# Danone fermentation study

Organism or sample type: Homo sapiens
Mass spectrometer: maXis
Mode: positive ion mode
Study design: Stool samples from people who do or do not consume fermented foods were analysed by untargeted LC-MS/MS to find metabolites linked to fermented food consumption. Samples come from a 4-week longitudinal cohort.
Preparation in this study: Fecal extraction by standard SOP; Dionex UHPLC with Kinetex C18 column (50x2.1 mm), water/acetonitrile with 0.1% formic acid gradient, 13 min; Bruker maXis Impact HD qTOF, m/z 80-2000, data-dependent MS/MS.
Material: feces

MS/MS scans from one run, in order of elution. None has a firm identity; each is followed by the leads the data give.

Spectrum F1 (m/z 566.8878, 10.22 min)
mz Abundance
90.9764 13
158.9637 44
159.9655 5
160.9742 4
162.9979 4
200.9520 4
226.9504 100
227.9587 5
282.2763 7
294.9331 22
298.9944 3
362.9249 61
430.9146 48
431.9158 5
Reads as inorganic or metal-containing ion. (p = 0.80)

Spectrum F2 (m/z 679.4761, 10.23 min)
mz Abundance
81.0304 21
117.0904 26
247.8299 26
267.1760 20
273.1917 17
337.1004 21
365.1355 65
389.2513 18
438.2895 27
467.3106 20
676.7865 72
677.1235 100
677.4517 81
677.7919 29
Formula: undetermined. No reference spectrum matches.

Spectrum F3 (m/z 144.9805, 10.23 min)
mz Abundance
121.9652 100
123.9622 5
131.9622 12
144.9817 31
Reads as inorganic or metal-containing ion. (p = 0.80)

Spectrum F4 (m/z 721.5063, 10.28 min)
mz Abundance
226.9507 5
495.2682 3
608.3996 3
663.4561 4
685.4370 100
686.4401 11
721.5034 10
Tentative composition C44H70N2O4P+. This ion alone may not settle the call. Some main peaks are unassigned, so the spectrum may be mixed.

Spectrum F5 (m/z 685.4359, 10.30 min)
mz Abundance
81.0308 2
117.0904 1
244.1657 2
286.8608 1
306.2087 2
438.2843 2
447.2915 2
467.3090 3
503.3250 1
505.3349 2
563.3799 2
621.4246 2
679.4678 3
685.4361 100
Tentative composition C42H63NaO4P+. This ion alone may not settle the call.

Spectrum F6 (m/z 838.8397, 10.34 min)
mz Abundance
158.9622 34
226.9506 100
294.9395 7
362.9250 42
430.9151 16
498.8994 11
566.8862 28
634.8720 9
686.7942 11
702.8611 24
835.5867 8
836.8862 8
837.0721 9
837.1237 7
Reads as salt cluster ion (C12H8O20F6Na11+). (p = 0.77)

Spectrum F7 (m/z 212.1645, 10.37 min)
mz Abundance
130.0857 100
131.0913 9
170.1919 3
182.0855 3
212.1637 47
Likely formula C12H21NO2 ([M+H]+, ion C12H22NO2+). (p = 0.87).
Peak assignments: 212.1637 precursor | 130.0857 C6H12NO2+ (loss of C6H10)
Possible structures for C12H21NO2 [M+H]+ (probability): 15% 1-(cyclohexylamino)cyclopentane-1-carboxylic acid, O=C(O)C1(NC2CCCCC2)CCCC1 | 4% cyclohexyl piperidine-2-carboxylate, O=C(OC1CCCCC1)C1CCCCN1 | 4% cyclohexyl piperidine-1-carboxylate, O=C(OC1CCCCC1)N1CCCCC1 | 77% something else

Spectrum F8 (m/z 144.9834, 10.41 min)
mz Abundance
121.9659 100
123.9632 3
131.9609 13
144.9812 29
Tentative composition C5H2N2NaS+. This scan alone may not settle the call. Some main peaks are unassigned, so the spectrum may be mixed.

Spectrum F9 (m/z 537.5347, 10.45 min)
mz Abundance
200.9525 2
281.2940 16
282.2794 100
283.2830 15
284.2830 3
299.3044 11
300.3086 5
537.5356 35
Tentatively N-[2-(hexadecanoylamino)ethyl]hexadecanamide, CCCCCCCCCCCCCCCC(=O)NCCNC(=O)CCCCCCCCCCCCCCC or a related isomer (C34H68N2O2, [M+H]+). Class: Fatty Acyls. (p = 0.67).
Peak assignments: 537.5356 precursor | 299.3044 C18H39N2O+ | 282.2794 C18H36NO+ | 281.2940 C18H37N2+
Possible structures for C34H68N2O2 [M+H]+ (probability): 67% N-[2-(hexadecanoylamino)ethyl]hexadecanamide, CCCCCCCCCCCCCCCC(=O)NCCNC(=O)CCCCCCCCCCCCCCC | 33% something else

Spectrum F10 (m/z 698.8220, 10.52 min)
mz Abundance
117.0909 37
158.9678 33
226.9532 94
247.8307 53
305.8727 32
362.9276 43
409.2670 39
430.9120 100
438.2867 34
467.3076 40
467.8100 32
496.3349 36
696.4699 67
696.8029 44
By mass alone: 117.0909 C6H13O2+. Formula: undetermined. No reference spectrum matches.

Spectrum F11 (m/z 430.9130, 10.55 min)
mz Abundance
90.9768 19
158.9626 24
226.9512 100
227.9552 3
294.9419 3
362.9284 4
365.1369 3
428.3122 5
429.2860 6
Reads as inorganic or metal-containing ion. (p = 0.80)

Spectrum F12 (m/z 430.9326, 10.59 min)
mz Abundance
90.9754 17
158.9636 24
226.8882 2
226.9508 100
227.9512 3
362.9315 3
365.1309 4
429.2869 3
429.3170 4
Reads as inorganic or metal-containing ion. (p = 0.80)

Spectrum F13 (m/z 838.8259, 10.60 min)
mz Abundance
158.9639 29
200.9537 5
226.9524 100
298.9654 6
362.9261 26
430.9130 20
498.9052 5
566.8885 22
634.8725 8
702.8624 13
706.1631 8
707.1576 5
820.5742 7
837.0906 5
Reads as salt cluster ion (C9H8O17F12P2Na7+). This scan alone may not settle the call. (p = 0.63)

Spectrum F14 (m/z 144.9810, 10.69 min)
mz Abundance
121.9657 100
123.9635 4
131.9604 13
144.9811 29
Reads as inorganic or metal-containing ion. (p = 0.80)

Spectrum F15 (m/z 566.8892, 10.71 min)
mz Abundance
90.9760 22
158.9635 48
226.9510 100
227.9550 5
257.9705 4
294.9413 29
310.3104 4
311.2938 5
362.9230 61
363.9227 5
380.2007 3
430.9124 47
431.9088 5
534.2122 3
Reads as inorganic or metal-containing ion. (p = 0.80)
